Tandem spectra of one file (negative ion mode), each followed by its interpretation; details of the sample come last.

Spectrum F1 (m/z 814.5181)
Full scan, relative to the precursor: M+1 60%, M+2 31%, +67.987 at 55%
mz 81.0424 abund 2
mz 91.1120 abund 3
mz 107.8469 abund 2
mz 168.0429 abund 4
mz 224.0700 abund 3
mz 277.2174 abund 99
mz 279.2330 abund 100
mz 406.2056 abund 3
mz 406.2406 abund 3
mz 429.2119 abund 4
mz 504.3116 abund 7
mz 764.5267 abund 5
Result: Ion C44H78ClNO8P-, likely [M+Cl]- of C44H78NO8P; structure open. Likely class: Glycerophospholipids. Estimated probability 0.84. Retention 9.9 min. Energy setting: 30.
Assigned peaks: m/z 277.2174 C18H29O2- | m/z 279.2330 C18H31O2-

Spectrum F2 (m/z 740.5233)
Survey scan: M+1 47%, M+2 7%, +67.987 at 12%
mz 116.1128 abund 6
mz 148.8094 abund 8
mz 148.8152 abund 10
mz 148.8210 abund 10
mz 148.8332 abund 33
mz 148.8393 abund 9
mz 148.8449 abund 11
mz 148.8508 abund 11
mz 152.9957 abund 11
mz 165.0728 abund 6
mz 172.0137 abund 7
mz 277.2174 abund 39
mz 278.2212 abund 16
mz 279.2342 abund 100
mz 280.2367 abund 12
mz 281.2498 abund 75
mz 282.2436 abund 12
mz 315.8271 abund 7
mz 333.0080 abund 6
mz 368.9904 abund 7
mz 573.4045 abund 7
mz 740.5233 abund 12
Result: Ion C41H75NO8P-, likely [M-H]- of C41H76NO8P; structure open. Likely class: Glycerophospholipids. This scan alone may not settle the call. Estimated probability 0.93. Retention 9.8 min. Energy setting: 30.
Assigned peaks: m/z 152.9957 C3H6O5P- | m/z 277.2174 C18H29O2- | m/z 279.2342 C18H31O2- | m/z 281.2498 C18H33O2- | m/z 282.2436 C17H32NO2- | m/z 740.5233 C41H75NO8P- precursor

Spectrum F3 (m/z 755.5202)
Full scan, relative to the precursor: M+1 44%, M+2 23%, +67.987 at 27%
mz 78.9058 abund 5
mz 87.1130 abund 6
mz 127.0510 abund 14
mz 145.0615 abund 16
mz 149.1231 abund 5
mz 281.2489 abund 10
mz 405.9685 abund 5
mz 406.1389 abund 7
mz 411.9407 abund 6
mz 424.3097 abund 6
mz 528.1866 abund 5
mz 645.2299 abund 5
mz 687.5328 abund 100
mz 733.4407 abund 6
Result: Best ion formula, uncertain: C42H72N2NaO8-. Another ion of the same compound would help confirm this. Estimated probability 0.55. Retention 9.9 min. Energy setting: 30.
Assigned peaks: m/z 127.0510 C5H7N2O2- | m/z 145.0615 C5H9N2O3- | m/z 281.2489 C18H33O2-

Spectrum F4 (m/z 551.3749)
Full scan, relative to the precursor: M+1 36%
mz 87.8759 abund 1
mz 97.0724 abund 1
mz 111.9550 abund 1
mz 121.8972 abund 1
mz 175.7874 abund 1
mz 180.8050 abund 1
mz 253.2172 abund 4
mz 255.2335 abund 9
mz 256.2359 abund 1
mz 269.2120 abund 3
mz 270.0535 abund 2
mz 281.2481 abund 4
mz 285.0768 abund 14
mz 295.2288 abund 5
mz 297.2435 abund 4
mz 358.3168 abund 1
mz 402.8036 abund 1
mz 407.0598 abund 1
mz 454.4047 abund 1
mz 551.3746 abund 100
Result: Ion C35H51O5-, likely [M-H]- of C35H52O5; structure open. Estimated probability 0.90. Retention 9.8 min. Energy setting: 30.
Assigned peaks: m/z 253.2172 C16H29O2- | m/z 255.2335 C16H31O2- | m/z 269.2120 C16H29O3- | m/z 270.0535 C15H10O5-• | m/z 281.2481 C18H33O2- | m/z 285.0768 C16H13O5- | m/z 295.2288 C18H31O3- | m/z 297.2435 C18H33O3- | m/z 551.3746 C35H51O5- precursor

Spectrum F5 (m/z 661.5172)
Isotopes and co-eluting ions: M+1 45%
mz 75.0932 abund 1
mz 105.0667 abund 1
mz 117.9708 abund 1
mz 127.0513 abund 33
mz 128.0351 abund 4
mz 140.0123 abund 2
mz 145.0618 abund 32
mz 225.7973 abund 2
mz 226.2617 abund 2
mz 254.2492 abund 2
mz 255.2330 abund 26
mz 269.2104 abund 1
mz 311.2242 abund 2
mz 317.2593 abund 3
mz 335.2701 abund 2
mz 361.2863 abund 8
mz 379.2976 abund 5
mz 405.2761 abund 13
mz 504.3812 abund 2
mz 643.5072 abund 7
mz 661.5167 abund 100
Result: Best ion formula, uncertain: C39H69N2O6-. Estimated probability 0.74. Retention 9.9 min. Energy setting: 30.
Assigned peaks: m/z 75.0932 C3H11N2- | m/z 127.0513 C5H7N2O2- | m/z 128.0351 C5H6NO3- | m/z 145.0618 C5H9N2O3- | m/z 254.2492 C16H32NO- | m/z 255.2330 C16H31O2- | m/z 311.2242 C18H31O4- | m/z 317.2593 C20H33N2O- | m/z 335.2701 C20H35N2O2- | m/z 361.2863 C22H37N2O2- | m/z 379.2976 C22H39N2O3- | m/z 405.2761 C23H37N2O4- | m/z 643.5072 C39H67N2O5- | m/z 661.5167 C39H69N2O6- precursor

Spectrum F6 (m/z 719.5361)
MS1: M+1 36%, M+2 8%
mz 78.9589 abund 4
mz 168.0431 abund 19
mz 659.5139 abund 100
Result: Probably SM 32:1;O2, C37H75N2O6P, as [M+HCOO]-. Estimated probability 0.87. Retention 9.9 min. Energy setting: 30.
Assigned peaks: m/z 168.0431 C4H11NO4P- | m/z 659.5139 C36H72N2O6P-

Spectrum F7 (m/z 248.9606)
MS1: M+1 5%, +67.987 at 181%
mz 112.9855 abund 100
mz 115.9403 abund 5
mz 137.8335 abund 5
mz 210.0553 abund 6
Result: Likely inorganic or metal-containing ion. Estimated probability 0.65. Retention 9.8 min. Energy setting: 30.

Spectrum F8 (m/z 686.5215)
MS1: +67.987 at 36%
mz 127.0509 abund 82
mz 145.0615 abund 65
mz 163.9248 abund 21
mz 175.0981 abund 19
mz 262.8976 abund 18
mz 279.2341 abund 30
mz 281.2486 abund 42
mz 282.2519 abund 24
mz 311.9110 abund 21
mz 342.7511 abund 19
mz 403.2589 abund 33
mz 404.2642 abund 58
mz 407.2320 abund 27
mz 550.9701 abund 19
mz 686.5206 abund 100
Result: Ion C41H69N2O6-, likely [M-H]- of C41H70N2O6; structure open. What was isolated is the M+1 isotope of that ion. Estimated probability 0.75. Retention 9.8 min. Energy setting: 30.

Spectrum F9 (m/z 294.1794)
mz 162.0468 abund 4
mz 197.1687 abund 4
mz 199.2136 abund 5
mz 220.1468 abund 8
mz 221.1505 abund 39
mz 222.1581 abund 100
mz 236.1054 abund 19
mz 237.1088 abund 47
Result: Ion formula C17H25O4-; adduct and structure open. What was isolated is the M+1 isotope of that ion. Retention 9.8 min. Energy setting: 30.

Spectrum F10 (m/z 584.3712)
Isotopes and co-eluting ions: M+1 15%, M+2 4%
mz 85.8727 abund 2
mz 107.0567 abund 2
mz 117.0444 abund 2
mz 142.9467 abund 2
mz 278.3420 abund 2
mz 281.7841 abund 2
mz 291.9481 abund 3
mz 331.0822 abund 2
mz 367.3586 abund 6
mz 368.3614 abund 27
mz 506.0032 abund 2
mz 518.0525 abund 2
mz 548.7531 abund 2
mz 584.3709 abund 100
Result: Best ion formula, uncertain: C32H55O7S-. What was isolated is the M+1 isotope of that ion. Retention 9.9 min. Energy setting: 30.

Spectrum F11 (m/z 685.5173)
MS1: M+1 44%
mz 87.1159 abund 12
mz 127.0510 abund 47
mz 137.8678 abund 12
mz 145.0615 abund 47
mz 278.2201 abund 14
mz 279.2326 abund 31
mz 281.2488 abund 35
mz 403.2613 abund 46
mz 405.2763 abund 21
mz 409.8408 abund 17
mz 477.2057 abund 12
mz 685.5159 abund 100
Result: Ion C41H69N2O6-, likely [M-H]- of C41H70N2O6; structure open. Likely class: Carboxylic acids and derivatives. Estimated probability 0.81. Retention 9.8 min. Energy setting: 30.
Assigned peaks: m/z 127.0510 C5H7N2O2- | m/z 145.0615 C5H9N2O3- | m/z 279.2326 C18H31O2- | m/z 281.2488 C18H33O2- | m/z 403.2613 C23H35N2O4- | m/z 405.2763 C23H37N2O4- | m/z 685.5159 C41H69N2O6- precursor
Chance of each structure for C41H70N2O6 [M-H]-: CCCCCCCCC=CCCCCCCCC(=O)OC(C)C=CCC=CCC=CCCCCCCCC(=O)NC(CCC(N)=O)C(=O)O (in silico), p=0.10 | CCC=CCC=CCC=CC(CCCCCCC(=O)NC(CCC(N)=O)C(=O)O)OC(=O)CCCCCCCC=CCCCCCCCC (in silico), p=0.04 | CCC=CCC=CC(C=CCCCCCCCC(=O)NC(CCC(N)=O)C(=O)O)OC(=O)CCCCCCCC=CCCCCCCCC (in silico), p=0.03 | other, p=0.83

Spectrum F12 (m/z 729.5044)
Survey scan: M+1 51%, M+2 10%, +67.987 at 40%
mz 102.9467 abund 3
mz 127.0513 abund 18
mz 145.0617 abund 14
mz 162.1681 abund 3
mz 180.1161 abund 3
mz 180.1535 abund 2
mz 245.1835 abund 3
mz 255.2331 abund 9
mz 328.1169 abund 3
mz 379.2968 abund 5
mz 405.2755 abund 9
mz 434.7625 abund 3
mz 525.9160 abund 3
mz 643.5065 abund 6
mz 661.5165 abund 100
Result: Best ion formula, uncertain: C40H70N2NaO8-. Another ion of the same compound would help confirm this. Estimated probability 0.70. Retention 9.8 min. Energy setting: 30.
Assigned peaks: m/z 127.0513 C5H7N2O2- | m/z 145.0617 C5H9N2O3- | m/z 255.2331 C16H31O2-

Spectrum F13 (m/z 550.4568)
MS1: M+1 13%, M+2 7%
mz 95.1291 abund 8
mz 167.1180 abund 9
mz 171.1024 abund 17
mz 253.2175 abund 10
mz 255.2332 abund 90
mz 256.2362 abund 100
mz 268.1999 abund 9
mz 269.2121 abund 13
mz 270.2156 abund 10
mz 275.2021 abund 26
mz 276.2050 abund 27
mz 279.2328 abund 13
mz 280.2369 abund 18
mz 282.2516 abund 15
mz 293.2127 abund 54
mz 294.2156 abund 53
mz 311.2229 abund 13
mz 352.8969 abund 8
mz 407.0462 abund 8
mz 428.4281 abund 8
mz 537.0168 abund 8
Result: Ion C34H61O5-, likely [M-H]- of C34H62O5; structure open. What was isolated is the M+1 isotope of that ion. Estimated probability 0.92. Retention 9.8 min. Energy setting: 30.

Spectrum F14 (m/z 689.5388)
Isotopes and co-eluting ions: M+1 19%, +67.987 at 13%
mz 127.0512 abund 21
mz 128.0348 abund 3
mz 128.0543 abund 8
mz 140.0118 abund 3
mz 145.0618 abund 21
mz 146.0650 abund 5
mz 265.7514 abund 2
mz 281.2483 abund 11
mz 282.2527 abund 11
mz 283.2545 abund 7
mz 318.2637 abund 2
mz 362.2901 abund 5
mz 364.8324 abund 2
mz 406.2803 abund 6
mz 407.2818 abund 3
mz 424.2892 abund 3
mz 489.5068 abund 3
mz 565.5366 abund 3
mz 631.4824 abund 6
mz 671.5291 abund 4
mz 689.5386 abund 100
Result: Ion C41H71N2O6-, likely [M-H]- of C41H72N2O6; structure open. What was isolated is the M+2 isotope of that ion. Estimated probability 0.75. Retention 9.8 min. Energy setting: 30.

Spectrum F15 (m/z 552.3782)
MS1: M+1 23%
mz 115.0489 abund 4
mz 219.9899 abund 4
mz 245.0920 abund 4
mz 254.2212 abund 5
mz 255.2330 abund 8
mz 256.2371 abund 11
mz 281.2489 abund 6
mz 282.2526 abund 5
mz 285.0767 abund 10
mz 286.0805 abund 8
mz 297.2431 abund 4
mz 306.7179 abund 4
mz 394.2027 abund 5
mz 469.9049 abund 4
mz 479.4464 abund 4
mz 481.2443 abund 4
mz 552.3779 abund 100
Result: Ion formula C35H51O5-; adduct and structure open. What was isolated is the M+1 isotope of that ion. Retention 9.8 min. Energy setting: 30.

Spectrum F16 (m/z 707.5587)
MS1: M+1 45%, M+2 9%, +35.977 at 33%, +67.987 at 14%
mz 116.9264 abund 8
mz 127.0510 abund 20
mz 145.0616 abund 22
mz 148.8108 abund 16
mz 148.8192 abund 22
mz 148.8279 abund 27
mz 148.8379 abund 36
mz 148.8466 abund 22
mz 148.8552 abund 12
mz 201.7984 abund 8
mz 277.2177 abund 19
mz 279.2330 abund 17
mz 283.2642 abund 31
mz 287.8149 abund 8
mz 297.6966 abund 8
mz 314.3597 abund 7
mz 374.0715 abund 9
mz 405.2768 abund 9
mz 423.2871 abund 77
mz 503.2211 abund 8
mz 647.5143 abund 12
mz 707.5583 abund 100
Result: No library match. No confident formula. Retention 9.8 min. Energy setting: 30.

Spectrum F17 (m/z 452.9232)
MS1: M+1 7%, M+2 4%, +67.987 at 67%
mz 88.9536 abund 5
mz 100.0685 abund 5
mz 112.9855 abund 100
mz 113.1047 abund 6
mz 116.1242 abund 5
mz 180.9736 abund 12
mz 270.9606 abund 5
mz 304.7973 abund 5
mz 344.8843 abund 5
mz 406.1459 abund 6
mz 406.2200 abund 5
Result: Likely inorganic or metal-containing ion. Estimated probability 0.65. Retention 9.8 min. Energy setting: 30.

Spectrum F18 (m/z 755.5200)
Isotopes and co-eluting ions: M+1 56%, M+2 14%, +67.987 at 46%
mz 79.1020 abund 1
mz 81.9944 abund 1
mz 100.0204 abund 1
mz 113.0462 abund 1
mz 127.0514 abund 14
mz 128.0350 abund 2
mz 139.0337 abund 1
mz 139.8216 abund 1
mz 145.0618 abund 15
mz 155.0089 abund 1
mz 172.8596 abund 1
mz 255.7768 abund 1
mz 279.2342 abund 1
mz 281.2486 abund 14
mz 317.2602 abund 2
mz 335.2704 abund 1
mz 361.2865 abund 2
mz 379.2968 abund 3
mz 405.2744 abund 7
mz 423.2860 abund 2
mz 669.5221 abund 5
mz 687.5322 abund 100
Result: Ion C42H72N2NaO8-, likely [M-H+HCOONa]- of C41H72N2O6; structure open. Likely class: Carboxylic acids and derivatives. Another ion of the same compound would help confirm this. Estimated probability 0.83. Retention 9.8 min. Energy setting: 30.
Assigned peaks: m/z 127.0514 C5H7N2O2- | m/z 145.0618 C5H9N2O3- | m/z 281.2486 C18H33O2-

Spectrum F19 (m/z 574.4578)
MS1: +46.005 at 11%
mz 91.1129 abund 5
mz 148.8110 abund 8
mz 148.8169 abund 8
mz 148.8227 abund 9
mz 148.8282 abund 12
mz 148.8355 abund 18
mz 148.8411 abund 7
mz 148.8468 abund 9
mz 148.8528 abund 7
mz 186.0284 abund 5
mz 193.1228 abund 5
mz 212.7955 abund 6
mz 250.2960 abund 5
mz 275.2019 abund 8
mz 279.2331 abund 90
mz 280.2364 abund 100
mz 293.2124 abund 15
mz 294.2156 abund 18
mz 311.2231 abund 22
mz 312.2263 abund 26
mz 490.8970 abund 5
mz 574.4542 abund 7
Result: Ion formula C36H61O5-; adduct and structure open. What was isolated is the M+1 isotope of that ion. Retention 9.8 min. Energy setting: 30.

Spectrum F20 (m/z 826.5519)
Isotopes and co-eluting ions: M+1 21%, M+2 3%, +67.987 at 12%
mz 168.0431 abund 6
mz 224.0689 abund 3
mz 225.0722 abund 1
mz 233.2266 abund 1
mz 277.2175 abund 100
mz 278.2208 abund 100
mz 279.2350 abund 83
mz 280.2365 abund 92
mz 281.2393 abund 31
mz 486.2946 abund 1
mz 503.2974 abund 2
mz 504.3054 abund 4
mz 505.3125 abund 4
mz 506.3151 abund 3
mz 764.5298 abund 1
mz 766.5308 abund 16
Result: Best ion formula, uncertain: C45H79NO10P-. What was isolated is the M+2 isotope of that ion. Retention 9.9 min. Energy setting: 30.

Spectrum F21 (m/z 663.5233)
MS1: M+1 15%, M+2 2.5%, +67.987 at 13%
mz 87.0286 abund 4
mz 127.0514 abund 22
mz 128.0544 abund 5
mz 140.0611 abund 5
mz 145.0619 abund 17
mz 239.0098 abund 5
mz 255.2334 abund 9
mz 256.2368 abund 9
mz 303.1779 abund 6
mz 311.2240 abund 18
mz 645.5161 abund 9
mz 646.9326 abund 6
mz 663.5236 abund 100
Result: Best ion formula, uncertain: C39H69N2O6-. What was isolated is the M+2 isotope of that ion. Estimated probability 0.70. Retention 9.8 min. Energy setting: 30.

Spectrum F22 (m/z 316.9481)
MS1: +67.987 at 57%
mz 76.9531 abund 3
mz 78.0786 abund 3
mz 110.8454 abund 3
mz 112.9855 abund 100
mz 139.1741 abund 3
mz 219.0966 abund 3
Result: Likely inorganic or metal-containing ion. Estimated probability 0.65. Retention 9.8 min. Energy setting: 30.

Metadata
Source: Helicoverpa armigera
Instrument: Thermo Fusion Tribrid Orbitrap
Material: whole larvae
Treatment: artificial diet (control)
Medium: artificial diet
Method: negative mode
Time: mid response (12-24 h)
Run details: sample source: Mid
Study: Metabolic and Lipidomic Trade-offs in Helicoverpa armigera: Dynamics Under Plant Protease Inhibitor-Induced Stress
